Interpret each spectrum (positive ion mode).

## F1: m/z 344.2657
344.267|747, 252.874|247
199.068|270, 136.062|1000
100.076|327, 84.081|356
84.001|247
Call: Fragments with one fitting formula: 136.062 C5H6N5+, 100.076 C5H10NO+, 84.081 C5H10N+. Candidate ion formulas, none certain: C16H34N5O3+ (59% of fragment height). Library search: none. Retention 57 s. Collision energy 35.

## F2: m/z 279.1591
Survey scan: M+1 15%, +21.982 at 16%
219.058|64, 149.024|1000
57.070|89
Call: C16H23O4+; most likely C16H22O4 as [M+H]+. No structure assigned. A better scan would help confirm this. (p = 0.93). Retention 57 s. Collision energy 35.
Candidates for C16H22O4 [M+H]+, with the chance of each: Dibutyl phthalate, CCCCOC(=O)c1ccccc1C(=O)OCCCC, p=0.30; Diisobutyl phthalate, CC(C)COC(=O)c1ccccc1C(=O)OCC(C)C, p=0.07; other, p=0.63

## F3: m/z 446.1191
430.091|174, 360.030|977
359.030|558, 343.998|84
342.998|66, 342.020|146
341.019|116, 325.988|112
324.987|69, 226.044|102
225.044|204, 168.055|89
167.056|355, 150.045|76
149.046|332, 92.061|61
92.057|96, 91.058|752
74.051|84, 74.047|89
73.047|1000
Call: Likely siloxane background ion. (p = 0.95). Retention 58 s. Collision energy 35.

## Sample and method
Sample origin: Vibrio cholerae
Instrument: Thermo Fusion Orbitrap
Method: rp pos
Strain: N16961 background
Material: bacterial cells
Run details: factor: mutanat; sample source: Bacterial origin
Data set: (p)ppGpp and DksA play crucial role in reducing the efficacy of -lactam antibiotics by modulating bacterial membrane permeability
